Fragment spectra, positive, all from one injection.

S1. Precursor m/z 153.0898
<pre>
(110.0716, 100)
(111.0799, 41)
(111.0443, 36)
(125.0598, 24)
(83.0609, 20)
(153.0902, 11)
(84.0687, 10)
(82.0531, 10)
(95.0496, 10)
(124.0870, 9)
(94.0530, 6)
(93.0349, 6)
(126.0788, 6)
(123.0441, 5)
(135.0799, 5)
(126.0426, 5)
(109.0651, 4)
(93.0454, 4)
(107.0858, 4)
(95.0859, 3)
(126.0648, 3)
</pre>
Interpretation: Neutral losses: C2H4 to 125.0598, C2H2O to 111.0799. Fragments with one fitting formula: 125.0598 C7H9O2+, 124.0870 C6H10N3+, 123.0441 C7H7O2+, 111.0443 C6H7O2+, 110.0716 C5H8N3+, 95.0496 C6H7O+, 83.0609 C4H7N2+. RT 0.1 min.

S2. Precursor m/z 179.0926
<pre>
(137.0821, 100) = C6H9N4+ loss of C2H2O
(95.0608, 30) = C5H7N2+ loss of C3H4N2O
(179.0951, 16) = C8H11N4O+ precursor
(147.0440, 9)
(138.0860, 8)
(119.0493, 5)
(120.0572, 4)
(161.0837, 3)
(105.0348, 3)
(110.0725, 3)
</pre>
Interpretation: Best ion formula, uncertain: C8H11N4O+. RT 0.1 min.

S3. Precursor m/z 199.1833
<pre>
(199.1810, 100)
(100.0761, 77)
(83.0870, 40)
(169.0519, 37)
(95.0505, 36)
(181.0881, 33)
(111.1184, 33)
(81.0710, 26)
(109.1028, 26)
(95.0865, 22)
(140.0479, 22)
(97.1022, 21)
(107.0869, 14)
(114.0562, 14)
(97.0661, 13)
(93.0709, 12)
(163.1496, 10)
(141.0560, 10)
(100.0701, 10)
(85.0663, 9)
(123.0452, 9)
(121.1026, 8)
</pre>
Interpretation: No annotation. RT 0.2 min.

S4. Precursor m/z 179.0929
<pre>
(137.0822, 100) = C6H9N4+ loss of C2H2O
(95.0608, 26) = C5H7N2+ loss of C3H4N2O
(179.0951, 19)
(147.0460, 15)
(119.0495, 9)
(105.0351, 9)
(138.0874, 8)
(161.0618, 8)
(135.0822, 6)
(95.0503, 6)
(93.0709, 4)
</pre>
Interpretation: Best ion formula, uncertain: C8H11N4O+. A better scan would help confirm this. RT 0.2 min.

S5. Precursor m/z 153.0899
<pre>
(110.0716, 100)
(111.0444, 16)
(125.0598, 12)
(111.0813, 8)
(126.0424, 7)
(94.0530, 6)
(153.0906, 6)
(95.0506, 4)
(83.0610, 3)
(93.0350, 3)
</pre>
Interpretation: Ion C9H13O2+, likely [M+H]+ of C9H12O2; structure open. RT 0.2 min.

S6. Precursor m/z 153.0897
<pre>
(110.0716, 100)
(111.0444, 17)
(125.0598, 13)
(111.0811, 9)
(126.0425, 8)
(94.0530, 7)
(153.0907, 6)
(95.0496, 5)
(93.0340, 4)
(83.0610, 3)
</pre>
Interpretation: Ion C9H13O2+, likely [M+H]+ of C9H12O2; structure open. RT 0.3 min.

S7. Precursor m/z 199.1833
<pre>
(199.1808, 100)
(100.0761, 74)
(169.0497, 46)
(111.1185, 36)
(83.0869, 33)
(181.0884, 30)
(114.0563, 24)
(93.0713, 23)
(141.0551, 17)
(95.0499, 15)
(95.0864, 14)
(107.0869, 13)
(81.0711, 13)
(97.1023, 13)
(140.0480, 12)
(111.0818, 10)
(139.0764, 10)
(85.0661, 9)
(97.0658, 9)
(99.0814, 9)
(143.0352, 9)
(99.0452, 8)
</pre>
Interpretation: Not annotated. RT 0.3 min.

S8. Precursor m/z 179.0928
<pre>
(137.0822, 100) = C6H9N4+ loss of C2H2O
(147.0439, 30) = C7H5N3O+•
(95.0618, 25)
(119.0509, 20)
(179.0946, 20) = C8H11N4O+ precursor
(105.0351, 18)
(135.0820, 14)
(95.0869, 13)
(163.0773, 11)
(93.0709, 8)
(95.0502, 7) = C6H7O+ loss of C2H4N4
(161.0608, 7)
(121.1024, 6)
(107.0865, 5)
(123.0454, 5)
(91.0554, 5)
(121.0664, 5)
(139.0768, 5)
(81.0710, 4) = C6H9+ loss of C2H2N4O
(133.1025, 4)
(105.0711, 4)
(99.0452, 4)
</pre>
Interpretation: Best ion formula, uncertain: C8H11N4O+. A better scan would help confirm this. RT 0.4 min.

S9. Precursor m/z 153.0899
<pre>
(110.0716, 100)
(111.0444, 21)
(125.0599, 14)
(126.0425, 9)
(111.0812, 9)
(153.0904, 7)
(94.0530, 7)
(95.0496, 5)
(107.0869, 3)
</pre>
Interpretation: Ion C9H13O2+, likely [M+H]+ of C9H12O2; structure open. RT 0.4 min.

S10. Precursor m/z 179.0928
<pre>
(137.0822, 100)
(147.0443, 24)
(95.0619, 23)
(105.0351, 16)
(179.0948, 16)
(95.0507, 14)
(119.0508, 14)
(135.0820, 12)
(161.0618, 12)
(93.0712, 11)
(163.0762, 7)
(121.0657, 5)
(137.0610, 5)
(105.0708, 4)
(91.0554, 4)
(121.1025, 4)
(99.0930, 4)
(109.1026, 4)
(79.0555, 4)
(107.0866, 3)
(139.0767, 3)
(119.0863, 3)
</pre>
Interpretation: Best ion formula, uncertain: C8H11N4O+. A better scan would help confirm this. RT 0.5 min.

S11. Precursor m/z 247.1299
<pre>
(118.0864, 100) = C5H12NO2+ (piece *NC(C(=O)O)C(C)C)
(84.0449, 45) = C4H6NO+
(184.0967, 34) = C9H14NO3+ loss of CH5NO2
(247.1307, 25) = C10H19N2O5+ precursor
(130.0499, 24) = C5H8NO3+ (piece *C(=O)CCC(N)C(=O)O)
(230.1022, 23) = C10H16NO5+ loss of NH3
(173.0119, 10)
(124.0869, 9)
(191.0225, 8)
(176.1181, 7)
(119.0899, 7)
(156.1018, 6) = C8H14NO2+ loss of C2H5NO3
(185.1010, 4)
(160.9894, 4)
(95.0607, 3)
(231.1055, 3)
</pre>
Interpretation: Likely gamma-glutamylvaline, CC(C)C(NC(=O)CCC(N)C(=O)O)C(=O)O (C10H18N2O5, [M+H]+). Likely class: Carboxylic acids and derivatives. RT 0.5 min.
Possible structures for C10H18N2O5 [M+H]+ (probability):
gamma-glutamylvaline, CC(C)C(NC(=O)CCC(N)C(=O)O)C(=O)O: 0.70
2-amino-5-[[(1S)-1-carboxybutyl]amino]-5-oxopentanoic acid, CCCC(NC(=O)CCC(N)C(=O)O)C(=O)O: 0.08
something else: 0.22

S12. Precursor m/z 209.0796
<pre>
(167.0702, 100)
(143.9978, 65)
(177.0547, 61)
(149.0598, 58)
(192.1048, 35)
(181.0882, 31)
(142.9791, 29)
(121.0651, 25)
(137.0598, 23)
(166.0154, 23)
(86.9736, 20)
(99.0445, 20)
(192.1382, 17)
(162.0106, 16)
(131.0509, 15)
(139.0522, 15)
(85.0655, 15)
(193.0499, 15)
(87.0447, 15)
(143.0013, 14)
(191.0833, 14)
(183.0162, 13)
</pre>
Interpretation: Composition C11H13O4+; not identified further. Some main peaks are unassigned, so the spectrum may be mixed. RT 0.5 min.

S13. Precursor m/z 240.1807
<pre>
(195.1227, 100) = C8H19O5+ loss of C2H7N
(89.0602, 48) = C4H9O2+
(133.0860, 30)
(196.1253, 10)
(158.9739, 8)
(177.1123, 7) = C8H17O4+ loss of C2H9NO
(154.9861, 6)
(107.0706, 5) = C4H11O3+
(151.0965, 4) = C6H15O4+ loss of C4H11NO
(156.9847, 4)
(113.9638, 4)
(178.0020, 4)
(172.9898, 4)
(176.9841, 3)
(218.9959, 3)
</pre>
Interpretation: Ion C10H26NO5+, likely [M+NH4]+ of C10H22O5; structure open. A better scan would help confirm this. RT 0.6 min.
Possible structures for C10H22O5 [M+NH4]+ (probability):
3,6,9,12-Tetraoxatetradecan-1-ol, CCOCCOCCOCCOCCO: 0.27
something else: 0.73

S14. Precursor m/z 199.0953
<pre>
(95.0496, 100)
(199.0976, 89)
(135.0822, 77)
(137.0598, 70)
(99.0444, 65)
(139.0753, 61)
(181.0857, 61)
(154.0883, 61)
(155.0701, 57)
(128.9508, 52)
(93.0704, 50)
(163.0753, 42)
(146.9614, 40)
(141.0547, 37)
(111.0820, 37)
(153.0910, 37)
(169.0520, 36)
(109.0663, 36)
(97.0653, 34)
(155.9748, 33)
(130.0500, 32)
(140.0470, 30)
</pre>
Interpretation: Neutral losses: H2O to 181.0857, 2 H2O to 163.0753, CH2O2 to 153.0910, C2H4O2 to 139.0753. Fragments with one fitting formula: 141.0547 C7H9O3+, 130.0500 C5H8NO3+, 99.0444 C5H7O2+, 97.0653 C6H9O+, 95.0496 C6H7O+, 93.0704 C7H9+. RT 0.6 min.

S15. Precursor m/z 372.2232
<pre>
(151.0964, 100) = C6H15O4+
(295.1385, 47) = C12H23O8+ loss of C3H11NO
(89.0602, 46) = C4H9O2+
(133.0876, 30)
(171.0657, 23) = C8H11O4+
(85.0298, 20)
(97.0300, 18)
(259.1219, 16)
(127.0410, 13)
(277.1327, 12)
(107.0715, 11)
(229.1096, 6)
(87.0451, 6) = C4H7O2+
(116.0719, 6)
(217.1089, 5)
(181.0506, 5) = C9H9O4+
(152.1012, 5)
(86.0977, 4)
(355.0731, 4)
(163.0731, 4)
(167.0723, 4)
(141.0567, 4)
</pre>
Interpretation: Best ion formula, uncertain: C15H34NO9+. RT 0.7 min.

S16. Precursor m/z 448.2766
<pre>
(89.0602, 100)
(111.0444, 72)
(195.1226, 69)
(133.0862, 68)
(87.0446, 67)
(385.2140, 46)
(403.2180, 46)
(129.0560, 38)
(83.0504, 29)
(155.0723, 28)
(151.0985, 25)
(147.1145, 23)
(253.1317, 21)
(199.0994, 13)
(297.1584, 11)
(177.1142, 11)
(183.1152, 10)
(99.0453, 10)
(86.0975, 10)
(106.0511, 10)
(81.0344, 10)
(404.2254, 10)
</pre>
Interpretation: Fragments with one fitting formula: 133.0862 C6H13O3+, 111.0444 C6H7O2+, 89.0602 C4H9O2+, 87.0446 C4H7O2+. RT 0.7 min.

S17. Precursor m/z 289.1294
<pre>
(289.1290, 100) = C14H17N4O3+ precursor
(230.0811, 63) = C13H12NO3+ loss of CH5N3
(272.1602, 24)
(86.0969, 23) = C5H12N+
(135.0441, 21) = C8H7O2+
(271.1184, 16) = C14H15N4O2+ loss of H2O
(212.0705, 14) = C13H10NO2+ loss of CH7N3O
(139.0390, 14) = C7H7O3+
(231.0882, 13) = C11H11N4O2+ loss of C3H6O
(176.1181, 11) = C10H14N3+
(255.1335, 10)
(113.0725, 10)
(123.0457, 9)
(132.1019, 9)
(111.0444, 7) = C6H7O2+
(151.0392, 6) = C8H7O3+
(115.0881, 5)
(127.0407, 5)
(209.1318, 5)
(173.1310, 4)
(226.1590, 4)
(174.1046, 4)
</pre>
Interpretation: Composition C14H17N4O3+; not identified further. A better scan would help confirm this. RT 0.7 min.

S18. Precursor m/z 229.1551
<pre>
(86.0969, 100) = C5H12N+
(116.0708, 58) = C5H10NO2+
(229.1546, 29) = C11H21N2O3+ precursor
(167.0702, 22)
(201.0436, 13)
(115.0870, 11) = C5H11N2O+
(113.9652, 5)
(95.0505, 5)
(219.0572, 5)
(167.1088, 5)
(109.0664, 5)
(84.0458, 4)
(81.0713, 4)
(97.0663, 4)
(85.0662, 4)
(93.0714, 4)
(84.9610, 3)
(207.0349, 3)
(117.0758, 3)
(99.0457, 3)
(131.0031, 3)
(183.1515, 3)
</pre>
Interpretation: Ion C11H21N2O3+, likely [M+H]+ of C11H20N2O3; structure open. A better scan would help confirm this. RT 0.7 min.

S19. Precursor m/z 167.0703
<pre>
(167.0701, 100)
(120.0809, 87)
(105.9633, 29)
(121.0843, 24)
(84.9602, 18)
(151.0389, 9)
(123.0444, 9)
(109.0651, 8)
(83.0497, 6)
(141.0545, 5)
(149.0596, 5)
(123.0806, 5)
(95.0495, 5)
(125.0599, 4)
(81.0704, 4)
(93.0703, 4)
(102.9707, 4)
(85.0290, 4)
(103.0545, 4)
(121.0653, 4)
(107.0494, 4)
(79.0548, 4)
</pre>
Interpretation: Fragments with one fitting formula: 123.0806 C8H11O+, 123.0444 C7H7O2+, 109.0651 C7H9O+, 95.0495 C6H7O+, 83.0497 C5H7O+. RT 0.7 min.

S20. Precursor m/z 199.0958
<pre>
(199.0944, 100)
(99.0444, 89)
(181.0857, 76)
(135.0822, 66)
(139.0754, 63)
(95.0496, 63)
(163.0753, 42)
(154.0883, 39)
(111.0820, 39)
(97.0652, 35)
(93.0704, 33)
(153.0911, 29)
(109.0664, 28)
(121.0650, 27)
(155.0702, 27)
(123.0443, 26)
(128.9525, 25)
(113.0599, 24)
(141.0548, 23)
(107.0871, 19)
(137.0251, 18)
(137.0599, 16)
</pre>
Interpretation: Neutral losses: H2O to 181.0857, 2 H2O to 163.0753, CH2O2 to 153.0911, C2H4O2 to 139.0754. Fragments with one fitting formula: 155.0702 C8H11O3+, 141.0548 C7H9O3+, 123.0443 C7H7O2+, 121.0650 C8H9O+, 113.0599 C6H9O2+, 99.0444 C5H7O2+, 97.0652 C6H9O+, 95.0496 C6H7O+, 93.0704 C7H9+. RT 0.7 min.

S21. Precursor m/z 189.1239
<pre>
(105.9633, 100)
(86.0969, 84) = C5H12N+
(132.1020, 62) = C6H14NO2+ loss of C2H3NO
(143.1179, 41) = C7H15N2O+ loss of CH2O2
(149.9527, 27)
(167.9632, 24)
(167.9771, 11)
(87.1002, 5)
(139.9820, 5)
(133.1055, 4)
(144.1218, 3)
(189.1246, 3) = C8H17N2O3+ precursor
(116.9665, 3)
(95.0495, 3)
</pre>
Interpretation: Ion C8H17N2O3+, likely [M+H]+ of C8H16N2O3; structure open. RT 0.7 min.
Possible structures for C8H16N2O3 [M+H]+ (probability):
Gly-Leu, CC(C)CC(NC(=O)CN)C(=O)O: 0.34
Gly-Ile, CCC(C)C(NC(=O)CN)C(=O)O: 0.08
something else: 0.58

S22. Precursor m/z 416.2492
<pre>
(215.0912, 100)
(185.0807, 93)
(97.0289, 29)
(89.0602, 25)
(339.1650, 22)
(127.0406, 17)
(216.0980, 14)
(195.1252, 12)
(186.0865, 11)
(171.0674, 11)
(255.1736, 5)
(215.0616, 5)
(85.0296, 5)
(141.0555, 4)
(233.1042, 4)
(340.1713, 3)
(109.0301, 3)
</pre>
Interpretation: Fragments with one fitting formula: 97.0289 C5H5O2+, 89.0602 C4H9O2+. RT 0.7 min.

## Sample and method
Sample origin: Homo sapiens
MS platform: Q Exactive
Preparation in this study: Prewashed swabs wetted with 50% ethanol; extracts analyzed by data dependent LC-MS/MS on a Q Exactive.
Material: skin and surface swab
Extract: 50% ethanol swab
Project: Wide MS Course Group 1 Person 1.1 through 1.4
